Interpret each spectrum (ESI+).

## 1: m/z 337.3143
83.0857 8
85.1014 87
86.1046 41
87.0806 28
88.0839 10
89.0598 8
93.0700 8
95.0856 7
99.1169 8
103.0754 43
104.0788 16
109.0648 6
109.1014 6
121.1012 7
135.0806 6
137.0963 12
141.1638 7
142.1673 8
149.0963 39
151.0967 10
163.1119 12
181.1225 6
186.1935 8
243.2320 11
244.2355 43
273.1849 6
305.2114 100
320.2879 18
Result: Losses from the precursor: NH3 to 320.2879. Fragments with one fitting formula: 137.0963 C9H13O+, 135.0806 C9H11O+, 121.1012 C9H13+, 109.1014 C8H13+, 109.0648 C7H9O+, 103.0754 C5H11O2+, 99.1169 C7H15+, 95.0856 C7H11+, 93.0700 C7H9+, 89.0598 C4H9O2+, 87.0806 C5H11O+, 85.1014 C6H13+, 83.0857 C6H11+. Elutes at 10.8 min.

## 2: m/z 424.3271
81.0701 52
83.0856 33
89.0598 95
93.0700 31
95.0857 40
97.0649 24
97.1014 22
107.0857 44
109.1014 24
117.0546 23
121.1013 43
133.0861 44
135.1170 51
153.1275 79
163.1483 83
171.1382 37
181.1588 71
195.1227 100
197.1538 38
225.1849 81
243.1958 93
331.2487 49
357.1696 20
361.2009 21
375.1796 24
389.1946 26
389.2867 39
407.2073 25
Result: C21H46NO7+; most likely C21H42O7 as [M+NH4]+. No structure assigned. This scan alone may not settle the call. (p = 0.91). Elutes at 9.0 min.
Peak assignments: 81.0701 = C6H9+ | 83.0856 = C6H11+ | 89.0598 = C4H9O2+ | 93.0700 = C7H9+ | 95.0857 = C7H11+ | 97.0649 = C6H9O+ | 97.1014 = C7H13+ | 107.0857 = C8H11+ | 109.1014 = C8H13+ | 117.0546 = C5H9O3+ | 121.1013 = C9H13+ | 133.0861 = C6H13O3+ | 135.1170 = C10H15+ | 153.1275 = C10H17O+ | 163.1483 = C12H19+ | 171.1382 = C10H19O2+ | 181.1588 = C12H21O+ | 195.1227 = C8H19O5+ | 197.1538 = C12H21O2+ | 225.1849 = C14H25O2+ (loss of C7H21NO5) | 331.2487 = C18H35O5+ (loss of C3H11NO2)
Chance of each structure for C21H42O7 [M+NH4]+: C=CCOCC(C)OCC(C)OCC(C)OCC(C)OCC(C)OCC(C)O (0.26) | other (0.74)

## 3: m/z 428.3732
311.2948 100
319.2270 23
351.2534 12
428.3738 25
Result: Tentative composition C25H50NO4+. (p = 0.55). Elutes at 10.5 min.
Peak assignments: 311.2948 = C20H39O2+ (loss of C5H11NO2) | 428.3738 = C25H50NO4+ (precursor)

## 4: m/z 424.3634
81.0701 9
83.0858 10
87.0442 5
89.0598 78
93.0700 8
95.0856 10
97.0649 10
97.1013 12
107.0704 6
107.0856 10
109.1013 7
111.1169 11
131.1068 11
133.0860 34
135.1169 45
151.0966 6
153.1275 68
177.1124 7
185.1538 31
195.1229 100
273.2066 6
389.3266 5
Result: [M+NH4]+ of C22H46O6; a weak lead is Laureth-5, CCCCCCCCCCCCOCCOCCOCCOCCOCCO or something close to it. (p = 0.57). Elutes at 9.7 min.
Peak assignments: 81.0701 = C6H9+ | 83.0858 = C6H11+ | 87.0442 = C4H7O2+ | 93.0700 = C7H9+ | 95.0856 = C7H11+ | 97.0649 = C6H9O+ | 97.1013 = C7H13+ | 107.0704 = C4H11O3+ | 107.0856 = C8H11+ | 109.1013 = C8H13+ | 111.1169 = C8H15+ | 131.1068 = C7H15O2+ | 135.1169 = C10H15+ | 151.0966 = C6H15O4+ | 153.1275 = C10H17O+ | 185.1538 = C11H21O2+ | 195.1229 = C8H19O5+ | 389.3266 = C22H45O5+ (loss of H2O + NH3)

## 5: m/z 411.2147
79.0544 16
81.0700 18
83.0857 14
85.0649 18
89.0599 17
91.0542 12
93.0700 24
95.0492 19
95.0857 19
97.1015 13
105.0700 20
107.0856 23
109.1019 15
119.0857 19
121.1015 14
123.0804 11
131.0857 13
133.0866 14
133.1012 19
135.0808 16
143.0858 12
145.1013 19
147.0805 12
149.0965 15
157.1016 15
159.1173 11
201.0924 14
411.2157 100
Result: Tentative composition C23H32NaO5+. (p = 0.66). Elutes at 9.6 min.
Peak assignments: 79.0544 = C6H7+ | 81.0700 = C6H9+ | 83.0857 = C6H11+ | 85.0649 = C5H9O+ | 91.0542 = C7H7+ | 93.0700 = C7H9+ | 95.0492 = C6H7O+ | 95.0857 = C7H11+ | 97.1015 = C7H13+ | 105.0700 = C8H9+ | 107.0856 = C8H11+ | 109.1019 = C8H13+ | 119.0857 = C9H11+ | 121.1015 = C9H13+ | 123.0804 = C8H11O+ | 131.0857 = C10H11+ | 133.1012 = C10H13+ | 135.0808 = C9H11O+ | 143.0858 = C11H11+ | 145.1013 = C11H13+ | 147.0805 = C10H11O+ | 149.0965 = C10H13O+ | 157.1016 = C12H13+ | 159.1173 = C12H15+ | 411.2157 = C23H32NaO5+ (precursor)

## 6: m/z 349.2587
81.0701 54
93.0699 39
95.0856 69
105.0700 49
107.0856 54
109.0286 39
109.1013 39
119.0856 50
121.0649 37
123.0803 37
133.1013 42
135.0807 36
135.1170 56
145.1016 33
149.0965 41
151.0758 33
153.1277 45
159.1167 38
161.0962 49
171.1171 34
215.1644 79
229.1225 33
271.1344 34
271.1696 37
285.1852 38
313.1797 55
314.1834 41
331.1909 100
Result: Tentative composition C18H37O6+. (p = 0.52). Elutes at 8.2 min.
Peak assignments: 81.0701 = C6H9+ | 93.0699 = C7H9+ | 95.0856 = C7H11+ | 105.0700 = C8H9+ | 107.0856 = C8H11+ | 109.0286 = C6H5O2+ | 109.1013 = C8H13+ | 119.0856 = C9H11+ | 121.0649 = C8H9O+ | 123.0803 = C8H11O+ | 133.1013 = C10H13+ | 135.0807 = C9H11O+ | 135.1170 = C10H15+ | 145.1016 = C11H13+ | 149.0965 = C10H13O+ | 151.0758 = C9H11O2+ (loss of C9H26O4) | 153.1277 = C10H17O+ (loss of C8H20O5) | 159.1167 = C12H15+ (loss of C6H22O6) | 161.0962 = C11H13O+ (loss of C7H24O5) | 171.1171 = C13H15+ (loss of C5H22O6) | 215.1644 = C12H23O3+ (loss of C6H14O3)

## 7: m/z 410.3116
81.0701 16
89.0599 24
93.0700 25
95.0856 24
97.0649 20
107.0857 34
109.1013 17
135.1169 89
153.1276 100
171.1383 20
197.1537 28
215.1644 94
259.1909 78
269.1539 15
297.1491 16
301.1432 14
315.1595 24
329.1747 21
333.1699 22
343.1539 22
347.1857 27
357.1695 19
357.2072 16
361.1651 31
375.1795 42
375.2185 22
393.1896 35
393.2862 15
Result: Losses from the precursor: NH3 to 393.2862. Fragments with one fitting formula: 171.1383 C10H19O2+, 153.1276 C10H17O+, 135.1169 C10H15+, 109.1013 C8H13+, 107.0857 C8H11+, 97.0649 C6H9O+, 95.0856 C7H11+, 93.0700 C7H9+, 89.0599 C4H9O2+, 81.0701 C6H9+. Candidate ion formulas, none certain: C20H44NO7+ (54% of fragment height). Elutes at 8.2 min.

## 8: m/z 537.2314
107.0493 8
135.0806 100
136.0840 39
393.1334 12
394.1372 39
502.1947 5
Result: C30H34NO8+; most likely C30H30O8 as [M+NH4]+. No structure assigned. What was isolated is the M+1 isotope of that ion. (p = 0.91). Elutes at 10.0 min.

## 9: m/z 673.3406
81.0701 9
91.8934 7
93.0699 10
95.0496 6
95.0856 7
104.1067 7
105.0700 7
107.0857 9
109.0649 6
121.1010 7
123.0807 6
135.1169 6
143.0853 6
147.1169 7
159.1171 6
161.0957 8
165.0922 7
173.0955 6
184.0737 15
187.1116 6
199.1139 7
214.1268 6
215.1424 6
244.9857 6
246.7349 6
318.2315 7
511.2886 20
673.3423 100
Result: Losses from the precursor: C6H10O5 to 511.2886. Fragments with one fitting formula: 159.1171 C12H15+, 147.1169 C11H15+, 143.0853 C11H11+, 135.1169 C10H15+, 123.0807 C8H11O+, 121.1010 C9H13+, 109.0649 C7H9O+, 107.0857 C8H11+, 105.0700 C8H9+, 104.1067 C5H14NO+, 95.0856 C7H11+, 95.0496 C6H7O+, 93.0699 C7H9+, 81.0701 C6H9+. Elutes at 9.3 min.

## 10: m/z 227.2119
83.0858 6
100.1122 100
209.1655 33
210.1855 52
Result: C13H27N2O+; most likely C13H26N2O as [M+H]+. No structure assigned. (p = 0.84). Elutes at 9.2 min.
Peak assignments: 83.0858 = C6H11+ (loss of C7H16N2O) | 100.1122 = C6H14N+ (loss of C7H13NO) | 210.1855 = C13H24NO+ (loss of NH3)

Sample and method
Source given for the study: Ocean Environmental Samples
Mass spectrometer: Q Exactive
Run details: method: Q Exactive
Project: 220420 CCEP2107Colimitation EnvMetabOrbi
